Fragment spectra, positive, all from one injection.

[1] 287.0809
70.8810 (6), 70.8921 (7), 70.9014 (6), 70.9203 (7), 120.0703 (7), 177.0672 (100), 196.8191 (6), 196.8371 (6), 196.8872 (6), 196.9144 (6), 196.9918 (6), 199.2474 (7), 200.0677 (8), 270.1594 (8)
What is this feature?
Tentative composition C9H21O6P2+. This scan alone may not settle the call. Confidence 0.72. Retention time: 0.1 min.
Structure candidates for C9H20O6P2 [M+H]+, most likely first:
  0.24 CCC1(COP(C)(=O)OC)COP(C)(=O)OC1
  0.76 none of these
Assigned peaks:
  177.0672: C7H14O3P+ (loss of C2H7O3P)

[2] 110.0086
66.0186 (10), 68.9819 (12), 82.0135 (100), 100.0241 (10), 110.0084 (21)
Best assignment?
Likely magnesium adduct ion: MgC3H4NO2+. Confidence 0.71. Retention time: 0.8 min.

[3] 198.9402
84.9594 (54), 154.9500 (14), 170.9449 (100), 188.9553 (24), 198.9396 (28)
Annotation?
Likely inorganic or metal-containing ion. Confidence 0.80. Retention time: 0.8 min.

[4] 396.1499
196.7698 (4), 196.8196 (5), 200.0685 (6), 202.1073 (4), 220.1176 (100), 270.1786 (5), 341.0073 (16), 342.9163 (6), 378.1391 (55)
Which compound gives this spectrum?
Tentative composition C15H26NO11+. This scan alone may not settle the call. Confidence 0.87. Retention time: 2.0 min.
Assigned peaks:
  378.1391: C15H24NO10+ (loss of H2O)
  220.1176: C9H18NO5+ (loss of C6H8O6)
  202.1073: C9H16NO4+ (loss of C6H10O7)

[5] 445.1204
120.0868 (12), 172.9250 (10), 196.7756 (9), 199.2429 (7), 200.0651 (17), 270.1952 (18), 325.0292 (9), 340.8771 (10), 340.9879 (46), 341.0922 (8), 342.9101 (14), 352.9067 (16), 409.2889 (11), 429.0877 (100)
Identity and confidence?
Likely siloxane background ion. This scan alone may not settle the call. Confidence 0.93. Retention time: 2.0 min.

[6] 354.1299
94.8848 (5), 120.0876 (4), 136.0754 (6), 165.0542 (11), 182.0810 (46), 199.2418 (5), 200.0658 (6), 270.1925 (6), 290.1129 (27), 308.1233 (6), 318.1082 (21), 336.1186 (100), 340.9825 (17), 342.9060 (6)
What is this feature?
Tentatively Asp-Gly-Tyr, NC(CC(=O)O)C(=O)NCC(=O)NC(Cc1ccc(O)cc1)C(=O)O or a related isomer (C15H19N3O7, [M+H]+). Confidence 0.59. Retention time: 2.1 min.
Structure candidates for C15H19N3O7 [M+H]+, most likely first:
  0.59 Asp-Gly-Tyr, NC(CC(=O)O)C(=O)NCC(=O)NC(Cc1ccc(O)cc1)C(=O)O
  0.41 none of these
Assigned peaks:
  336.1186: C15H18N3O6+ (loss of H2O)
  318.1082: C15H16N3O5+ (loss of 2 H2O)
  308.1233: C14H18N3O5+ (loss of CH2O2)
  290.1129: C14H16N3O4+ (loss of CH2O2 + H2O)
  200.0658: C7H10N3O4+ (loss of C8H10O3)
  182.0810: C9H12NO3+ (loss of C6H8N2O4)
  165.0542: C9H9O3+ (loss of C6H11N3O4)
  136.0754: C8H10NO+

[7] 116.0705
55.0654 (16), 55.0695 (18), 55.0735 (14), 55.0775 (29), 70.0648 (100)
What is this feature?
[M+H]+ of C5H9NO2; best candidate, uncertain: Proline, O=C(O)C1CCCN1. Retention time: 2.4 min.

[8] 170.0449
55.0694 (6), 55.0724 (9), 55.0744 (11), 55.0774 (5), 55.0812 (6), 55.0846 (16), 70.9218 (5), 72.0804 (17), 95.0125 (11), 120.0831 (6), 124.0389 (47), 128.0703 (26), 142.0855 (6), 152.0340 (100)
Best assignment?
Likely formula C7H7NO4 ([M+H]+, ion C7H8NO4+). This scan alone may not settle the call. Confidence 0.91. Retention time: 2.7 min.
Structure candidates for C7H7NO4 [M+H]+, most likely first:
  0.21 N-(2-furoyl)glycine, O=C(O)CNC(=O)c1ccco1
  0.04 3,5-Dihydroxyanthranilic acid, Nc1c(O)cc(O)cc1C(=O)O
  0.75 none of these
Assigned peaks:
  152.0340: C7H6NO3+ (loss of H2O)
  124.0389: C6H6NO2+ (loss of CH2O2)
  95.0125: C5H3O2+ (loss of C2H5NO2)

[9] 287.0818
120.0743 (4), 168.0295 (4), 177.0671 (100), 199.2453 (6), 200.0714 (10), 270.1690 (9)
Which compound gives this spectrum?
Tentative composition C9H21O6P2+. This scan alone may not settle the call. Confidence 0.68. Retention time: 3.1 min.
Structure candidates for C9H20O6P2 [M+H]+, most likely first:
  0.24 CCC1(COP(C)(=O)OC)COP(C)(=O)OC1
  0.76 none of these
Assigned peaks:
  177.0671: C7H14O3P+ (loss of C2H7O3P)

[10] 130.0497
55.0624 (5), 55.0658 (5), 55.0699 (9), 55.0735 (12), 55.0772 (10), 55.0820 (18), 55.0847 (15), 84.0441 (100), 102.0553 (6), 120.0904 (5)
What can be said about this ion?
Likely formula C5H7NO3 ([M+H]+, ion C5H8NO3+). Confidence 0.81. Retention time: 4.5 min.
Structure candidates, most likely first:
  0.13 Pyroglutamic acid, O=C1CCC(C(=O)O)N1 as [M+H]+
  0.13 4-hydroxy-2,3-dihydro-1H-pyrrole-2-carboxylic acid, O=C(O)C1CC(O)=CN1 as [M+H]+
  0.03 glutamic acid, NC(CCC(=O)O)C(=O)O as [M+H-H2O]+
  0.71 none of these
Assigned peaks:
  102.0553: C4H8NO2+ (loss of CO)
  84.0441: C4H6NO+ (loss of CH2O2)

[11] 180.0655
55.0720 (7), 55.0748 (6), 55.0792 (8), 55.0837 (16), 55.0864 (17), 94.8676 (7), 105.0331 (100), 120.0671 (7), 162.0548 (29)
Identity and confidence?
Tentatively Hippuric acid, O=C(O)CNC(=O)c1ccccc1 or a related isomer (C9H9NO3, [M+H]+). Class: Benzene and substituted derivatives. Confidence 0.64. Retention time: 6.0 min.
Structure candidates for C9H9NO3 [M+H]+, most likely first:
  0.39 Hippuric acid, O=C(O)CNC(=O)c1ccccc1
  0.61 none of these
Assigned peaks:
  162.0548: C9H8NO2+ (loss of H2O)
  105.0331: C7H5O+ (loss of C2H5NO2)

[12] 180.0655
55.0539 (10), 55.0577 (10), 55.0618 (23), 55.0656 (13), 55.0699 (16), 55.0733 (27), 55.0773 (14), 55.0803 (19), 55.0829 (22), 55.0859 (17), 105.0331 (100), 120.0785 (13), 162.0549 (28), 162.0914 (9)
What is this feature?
Composition C9H10NO3+; not identified further. This scan alone may not settle the call. Much of the strong signal is not assigned to this ion. Retention time: 6.8 min.

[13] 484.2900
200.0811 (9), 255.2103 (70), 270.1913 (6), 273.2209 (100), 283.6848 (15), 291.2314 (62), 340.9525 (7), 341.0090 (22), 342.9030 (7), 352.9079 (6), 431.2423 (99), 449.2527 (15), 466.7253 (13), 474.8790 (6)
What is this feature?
Likely formula C25H38O8 ([M+NH4]+, ion C25H42NO8+). This scan alone may not settle the call. Confidence 0.84. Retention time: 8.7 min.
Structure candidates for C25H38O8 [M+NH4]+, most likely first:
  0.29 Androsterone glucuronide, CC12CCC3C(CCC4CC(OC5OC(C(=O)O)C(O)C(O)C5O)CCC43C)C1CCC2=O
  0.07 5alpha-dihydrotestosterone 17-O-(beta-glucuronate), CC12CCC(=O)CC1CCC1C2CCC2(C)C(OC3OC(C(=O)O)C(O)C(O)C3O)CCC12
  0.06 CC12CCC3C(CCC4CC(OC(=O)C5OC(O)C(O)C(O)C5O)CCC43C)C1CCC2=O
  0.06 CC12CCCC1C1C(=O)CC3CC(OC4OC(C(=O)O)C(O)C(O)C4O)CCC3(C)C1CC2
  0.52 none of these
Assigned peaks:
  449.2527: C25H37O7+ (loss of H2O + NH3)
  431.2423: C25H35O6+ (loss of 2 H2O + NH3)
  291.2314: C19H31O2+ (loss of C6H11NO6)
  273.2209: C19H29O+
  255.2103: C19H27+

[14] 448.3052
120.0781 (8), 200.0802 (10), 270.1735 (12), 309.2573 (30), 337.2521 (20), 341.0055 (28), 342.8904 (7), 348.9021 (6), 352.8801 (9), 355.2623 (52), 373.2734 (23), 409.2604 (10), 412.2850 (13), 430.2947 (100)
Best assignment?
Likely formula C26H41NO5 ([M+H]+, ion C26H42NO5+). Class: Steroids and steroid derivatives. Confidence 0.90. Retention time: 9.1 min.
Structure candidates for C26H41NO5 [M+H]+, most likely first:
  0.18 CC(CCC(=O)NCC(=O)O)C1CCC2C3CCC4CC(O)CCC4(C)C3CC(=O)C12C (in silico)
  0.82 none of these
Assigned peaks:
  430.2947: C26H40NO4+ (loss of H2O)
  412.2850: C26H38NO3+ (loss of 2 H2O)
  373.2734: C24H37O3+ (loss of C2H5NO2)
  355.2623: C24H35O2+ (loss of C2H7NO3)
  337.2521: C24H33O+ (loss of C2H9NO4)
  309.2573: C23H33+ (loss of C3H9NO5)

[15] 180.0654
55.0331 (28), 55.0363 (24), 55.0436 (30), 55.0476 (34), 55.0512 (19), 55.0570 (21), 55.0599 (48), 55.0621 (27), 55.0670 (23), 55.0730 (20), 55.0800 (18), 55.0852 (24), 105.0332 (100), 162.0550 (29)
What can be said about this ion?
Likely formula C9H9NO3 ([M+H]+, ion C9H10NO3+). Much of the strong signal is not assigned to this ion. Retention time: 9.3 min.

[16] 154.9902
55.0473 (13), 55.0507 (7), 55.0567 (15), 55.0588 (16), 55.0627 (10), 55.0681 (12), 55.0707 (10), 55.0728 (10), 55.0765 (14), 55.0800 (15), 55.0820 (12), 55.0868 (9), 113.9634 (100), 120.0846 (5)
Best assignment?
Likely inorganic or metal-containing ion. This scan alone may not settle the call. Confidence 0.78. Retention time: 10.4 min.

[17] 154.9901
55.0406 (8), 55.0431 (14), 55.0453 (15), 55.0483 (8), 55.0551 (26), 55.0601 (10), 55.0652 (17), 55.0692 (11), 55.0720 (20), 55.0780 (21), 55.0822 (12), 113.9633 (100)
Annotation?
Likely inorganic or metal-containing ion. This scan alone may not settle the call. Confidence 0.78. Retention time: 11.2 min.

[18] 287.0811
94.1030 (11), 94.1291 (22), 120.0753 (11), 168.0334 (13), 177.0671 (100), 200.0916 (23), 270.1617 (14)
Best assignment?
[M+H]+ of C9H20O6P2; best candidate, uncertain: CCC1(COP(C)(=O)OC)COP(C)(=O)OC1. This scan alone may not settle the call. Confidence 0.62. Retention time: 11.3 min.
Structure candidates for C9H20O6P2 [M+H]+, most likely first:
  0.62 CCC1(COP(C)(=O)OC)COP(C)(=O)OC1
  0.38 none of these
Assigned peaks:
  177.0671: C7H14O3P+ (loss of C2H7O3P)

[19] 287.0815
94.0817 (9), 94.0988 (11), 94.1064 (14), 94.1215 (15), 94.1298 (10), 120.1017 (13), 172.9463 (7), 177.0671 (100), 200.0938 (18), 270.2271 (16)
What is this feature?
Likely formula C9H20O6P2 ([M+H]+, ion C9H21O6P2+). This scan alone may not settle the call. Confidence 0.70. Retention time: 11.5 min.
Structure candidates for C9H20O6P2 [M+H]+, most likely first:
  0.27 CCC1(COP(C)(=O)OC)COP(C)(=O)OC1
  0.73 none of these
Assigned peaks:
  177.0671: C7H14O3P+ (loss of C2H7O3P)

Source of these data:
Source: Homo sapiens
Mass spectrometer: LTQ Orbitrap
Material: urine
Method: positive ionization, DDA, LTQ Orbitrap
Time: 30 min
Treatment: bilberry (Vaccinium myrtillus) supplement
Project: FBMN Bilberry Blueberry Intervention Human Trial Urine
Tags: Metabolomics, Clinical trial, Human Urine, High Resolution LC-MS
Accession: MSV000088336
